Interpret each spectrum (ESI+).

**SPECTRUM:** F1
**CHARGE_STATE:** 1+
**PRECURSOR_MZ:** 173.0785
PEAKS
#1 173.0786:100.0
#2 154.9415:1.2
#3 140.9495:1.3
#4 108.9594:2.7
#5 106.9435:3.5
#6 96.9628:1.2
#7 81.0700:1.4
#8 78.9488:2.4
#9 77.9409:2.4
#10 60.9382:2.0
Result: No confident match or formula. RT 169 s. Collision energy 35.

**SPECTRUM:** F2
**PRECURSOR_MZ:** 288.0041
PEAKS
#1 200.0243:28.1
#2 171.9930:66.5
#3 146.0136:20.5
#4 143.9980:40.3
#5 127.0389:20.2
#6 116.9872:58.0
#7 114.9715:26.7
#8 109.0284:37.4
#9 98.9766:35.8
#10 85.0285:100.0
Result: Fragments with one fitting formula: 85.0285 C4H5O2+. RT 169 s. Collision energy 35.

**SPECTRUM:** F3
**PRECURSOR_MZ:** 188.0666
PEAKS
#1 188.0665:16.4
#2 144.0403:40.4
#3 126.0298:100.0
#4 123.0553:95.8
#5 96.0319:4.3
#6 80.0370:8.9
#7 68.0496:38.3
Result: Likely Hydroxymetronidazole, O=[N+]([O-])c1cnc(CO)n1CCO (C6H9N3O4, [M+H]+). Class: Azoles. RT 175 s. Collision energy 35.
Structure candidates for C6H9N3O4 [M+H]+, most likely first: 0.81 Hydroxymetronidazole, O=[N+]([O-])c1cnc(CO)n1CCO; 0.19 not listed
Fragment ions: 68.0496 C4H6N+ loss of C2H4N2O4; 126.0298 C4H4N3O2+ loss of C2H6O2; 144.0403 C4H6N3O3+ loss of C2H4O; 188.0665 C6H10N3O4+ precursor

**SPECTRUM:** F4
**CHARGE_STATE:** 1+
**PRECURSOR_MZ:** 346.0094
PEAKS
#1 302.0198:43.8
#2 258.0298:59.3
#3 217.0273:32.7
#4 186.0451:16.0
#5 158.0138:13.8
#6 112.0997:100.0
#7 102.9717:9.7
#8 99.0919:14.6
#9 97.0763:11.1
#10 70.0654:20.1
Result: Precursor loses CO2 to 302.0198. Fragments with one fitting formula: 99.0919 C5H11N2+, 97.0763 C5H9N2+, 70.0654 C4H8N+. Often a marker: 70.0654 (proline immonium); isomers are possible. RT 175 s. Collision energy 35.

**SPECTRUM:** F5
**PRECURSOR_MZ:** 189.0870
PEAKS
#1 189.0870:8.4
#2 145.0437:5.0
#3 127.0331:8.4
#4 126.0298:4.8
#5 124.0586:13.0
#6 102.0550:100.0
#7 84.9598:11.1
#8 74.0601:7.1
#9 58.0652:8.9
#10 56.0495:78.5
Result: Likely formula C7H12N2O4 ([M+H]+, ion C7H13N2O4+). Class: Carboxylic acids and derivatives. RT 176 s. Collision energy 35.
Structure candidates for C7H12N2O4 [M+H]+, most likely first: 0.36 2-[3-(carboxymethyl)imidazolidin-1-yl]acetic acid, O=C(O)CN1CCN(CC(=O)O)C1; 0.64 not listed
Fragment ions: 56.0495 C3H6N+ loss of C4H7NO4; 58.0652 C3H8N+ loss of C4H5NO4; 74.0601 C3H8NO+ loss of C4H5NO3; 102.0550 C4H8NO2+ loss of C3H5NO2; 189.0870 C7H13N2O4+ precursor

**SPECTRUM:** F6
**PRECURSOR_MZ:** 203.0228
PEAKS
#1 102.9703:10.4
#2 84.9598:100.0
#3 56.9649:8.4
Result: Likely calcium adduct ion: CaC6H11O5+. RT 177 s. Collision energy 35.

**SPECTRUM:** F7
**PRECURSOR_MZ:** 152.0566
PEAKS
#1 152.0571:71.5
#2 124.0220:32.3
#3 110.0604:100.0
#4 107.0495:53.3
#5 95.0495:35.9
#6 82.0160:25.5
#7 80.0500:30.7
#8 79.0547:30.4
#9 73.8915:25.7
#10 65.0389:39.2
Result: Fragments with one fitting formula: 110.0604 C6H8NO+, 107.0495 C7H7O+, 95.0495 C6H7O+, 80.0500 C5H6N+, 79.0547 C6H7+. RT 179 s. Collision energy 35.

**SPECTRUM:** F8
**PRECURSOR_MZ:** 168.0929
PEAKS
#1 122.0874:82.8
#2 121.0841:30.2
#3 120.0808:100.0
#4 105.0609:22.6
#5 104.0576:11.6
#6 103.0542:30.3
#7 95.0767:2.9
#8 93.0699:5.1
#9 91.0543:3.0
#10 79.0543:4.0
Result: Ion formula C9H12NO2+; adduct and structure open. What was isolated is the M+2 isotope of that ion. The spectrum may be mixed. RT 181 s. Collision energy 35.

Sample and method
Mass spectrometer: Thermo Orbitrap ID-X tribrid
This injection: run type: pooled QC; chromatography: Reversed phase; Thermo Accucore C18 (100 2.1mm, 2.6um); material: Blood (plasma)
Project: Metabolomics of COVID patients
